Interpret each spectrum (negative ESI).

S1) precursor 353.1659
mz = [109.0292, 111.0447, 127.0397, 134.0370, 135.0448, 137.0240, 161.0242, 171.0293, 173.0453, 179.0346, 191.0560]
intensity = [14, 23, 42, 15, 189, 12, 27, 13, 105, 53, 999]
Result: Ranked ion formulas (unconfirmed): C15H29O7S-, score 0.32. The spectrum may be mixed. Eluted at 3.2 min. CE 30.

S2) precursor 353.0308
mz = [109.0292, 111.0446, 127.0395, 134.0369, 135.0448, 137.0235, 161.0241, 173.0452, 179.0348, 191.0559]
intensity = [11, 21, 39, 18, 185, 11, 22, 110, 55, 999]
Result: Ranked ion formulas (unconfirmed): C10H13N2O10S-, score 0.08. The spectrum may be mixed. Eluted at 3.2 min. CE 30.

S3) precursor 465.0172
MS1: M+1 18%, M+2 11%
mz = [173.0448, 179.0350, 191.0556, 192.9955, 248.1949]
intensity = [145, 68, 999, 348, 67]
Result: Ranked ion formulas (unconfirmed): C16H17O12S2-, score 0.09. Eluted at 3.3 min. CE 30.

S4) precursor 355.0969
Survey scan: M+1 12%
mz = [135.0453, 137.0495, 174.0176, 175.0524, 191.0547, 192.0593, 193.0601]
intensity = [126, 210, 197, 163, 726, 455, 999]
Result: Ion formula probably C16H17O9-. What was isolated is the M+2 isotope of that ion. Eluted at 3.4 min. CE 30.

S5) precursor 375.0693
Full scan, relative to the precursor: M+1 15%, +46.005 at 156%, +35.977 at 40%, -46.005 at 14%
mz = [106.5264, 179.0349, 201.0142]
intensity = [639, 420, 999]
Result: Composition C16H16NaO9-; not identified further. Another ion of the same compound would help confirm this. Much of the strong signal is not assigned to this ion. Eluted at 3.4 min. CE 30.

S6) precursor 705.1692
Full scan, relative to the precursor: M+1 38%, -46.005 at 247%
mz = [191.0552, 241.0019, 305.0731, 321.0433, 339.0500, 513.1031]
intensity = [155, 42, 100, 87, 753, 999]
annotation = ["C7H11O6-", "", "C8H17O12-", "", "C18H11O7-", "C25H21O12-"]
Result: Composition C32H33O18-; not identified further. A better scan would help confirm this. Eluted at 3.5 min. CE 30.

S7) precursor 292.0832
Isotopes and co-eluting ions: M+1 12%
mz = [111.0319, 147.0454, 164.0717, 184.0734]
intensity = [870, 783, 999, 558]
annotation = ["C5H5NO2-•", "C9H7O2-", "C9H10NO2-", ""]
Result: Ion C14H14NO6-, likely [M-H]- of C14H15NO6; structure open. Eluted at 3.6 min. CE 30.
Possible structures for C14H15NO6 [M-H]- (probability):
- O=C(CCC(=O)C(=O)O)NC(Cc1ccccc1)C(=O)O (in silico): 0.09
- O=C(O)CCC(=O)C(=O)NC(Cc1ccccc1)C(=O)O (in silico): 0.07
- not listed: 0.84

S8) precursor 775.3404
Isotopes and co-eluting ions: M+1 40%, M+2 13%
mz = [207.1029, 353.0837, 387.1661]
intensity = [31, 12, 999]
annotation = ["", "", "C18H27O9-"]
Result: Composition C36H55O18-; not identified further. Another ion of the same compound would help confirm this. Eluted at 3.7 min. CE 30.

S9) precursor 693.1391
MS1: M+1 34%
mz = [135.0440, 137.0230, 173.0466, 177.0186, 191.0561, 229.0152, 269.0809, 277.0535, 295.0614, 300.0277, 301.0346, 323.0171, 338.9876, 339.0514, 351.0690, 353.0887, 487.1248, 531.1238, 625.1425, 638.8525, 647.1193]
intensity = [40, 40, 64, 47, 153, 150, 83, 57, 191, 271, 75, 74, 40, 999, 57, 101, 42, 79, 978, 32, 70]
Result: Ranked ion formulas (unconfirmed): C25H33N4O15S2-, score 0.08. Eluted at 3.7 min. CE 30.

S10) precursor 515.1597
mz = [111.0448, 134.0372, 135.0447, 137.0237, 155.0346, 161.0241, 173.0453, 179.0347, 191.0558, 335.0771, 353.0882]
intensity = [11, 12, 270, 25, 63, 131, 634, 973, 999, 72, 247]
annotation = ["", "", "C8H7O2-", "", "C7H7O4-", "C9H5O3-", "C7H9O5-", "C9H7O4-", "C7H11O6-", "C16H15O8-", "C16H17O9-"]
Result: Ion C26H27O11-, likely [M-H]- of C26H28O11; structure open. The spectrum may be mixed. Eluted at 3.8 min. CE 30.

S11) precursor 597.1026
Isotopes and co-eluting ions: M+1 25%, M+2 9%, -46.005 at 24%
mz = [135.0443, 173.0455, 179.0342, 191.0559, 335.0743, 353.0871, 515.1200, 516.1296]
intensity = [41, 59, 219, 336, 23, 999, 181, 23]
annotation = ["C8H7O2-", "C7H9O5-", "C9H7O4-", "C7H11O6-", "", "C16H17O9-", "C25H23O12-", ""]
Result: Ion formula probably C26H26ClO14-. Another ion of the same compound would help confirm this. Eluted at 3.8 min. CE 30.

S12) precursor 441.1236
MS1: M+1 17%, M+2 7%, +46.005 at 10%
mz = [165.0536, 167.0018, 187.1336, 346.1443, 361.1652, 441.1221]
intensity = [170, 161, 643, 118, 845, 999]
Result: Precursor loses SO3 to 361.1652. Ranked ion formulas (unconfirmed): C21H21N4O5S-, score 0.10. Eluted at 3.8 min. CE 30.

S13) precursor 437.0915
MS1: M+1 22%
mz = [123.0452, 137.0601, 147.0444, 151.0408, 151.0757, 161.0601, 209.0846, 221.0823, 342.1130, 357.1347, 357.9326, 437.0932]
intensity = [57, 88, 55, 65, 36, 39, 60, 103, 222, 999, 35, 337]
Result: Precursor loses SO3 to 357.1347. Low-mass fragments fit 123.0452 C7H7O2-. Eluted at 3.9 min. CE 30.

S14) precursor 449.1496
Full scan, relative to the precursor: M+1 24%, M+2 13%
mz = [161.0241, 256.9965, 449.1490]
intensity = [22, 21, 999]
annotation = ["C9H5O3-", "C6H9O9S-", "C19H29O10S- (precursor)"]
Result: Ion formula probably C19H29O10S-. Another ion of the same compound would help confirm this. Eluted at 3.9 min. CE 30.

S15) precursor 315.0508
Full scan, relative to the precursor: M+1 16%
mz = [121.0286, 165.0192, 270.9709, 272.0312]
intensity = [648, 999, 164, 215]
annotation = ["C7H5O2-", "C8H5O4-", "", "C14H8O6-•"]
Result: Likely Rhamnetin, COc1cc(O)c2c(=O)c(O)c(-c3ccc(O)c(O)c3)oc2c1 or a close isomer (C16H12O7, [M-H]-). Eluted at 4.1 min. CE 30.
Possible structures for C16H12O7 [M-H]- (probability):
- Rhamnetin, COc1cc(O)c2c(=O)c(O)c(-c3ccc(O)c(O)c3)oc2c1: 0.41
- Azaleatin, COc1cc(O)cc2oc(-c3ccc(O)c(O)c3)c(O)c(=O)c12: 0.03
- not listed: 0.56

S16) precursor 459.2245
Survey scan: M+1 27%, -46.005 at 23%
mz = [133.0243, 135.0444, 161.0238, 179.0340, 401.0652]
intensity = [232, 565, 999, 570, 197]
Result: Ranked ion formulas (unconfirmed): C22H35O10-, score 0.88. Assuming C22H35O10-: fragment formulas: 179.0340 C9H7O4-, 161.0238 C9H5O3-, 135.0444 C8H7O2-. Eluted at 4.1 min. CE 30.

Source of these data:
Species: Ipomoea batatas
Acquired on: Shimadzu LCMS-9030
Strain: Atacama
Method: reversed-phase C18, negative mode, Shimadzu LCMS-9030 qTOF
Material: leaves
Extract: 80% methanol
This injection: number: 4
Study: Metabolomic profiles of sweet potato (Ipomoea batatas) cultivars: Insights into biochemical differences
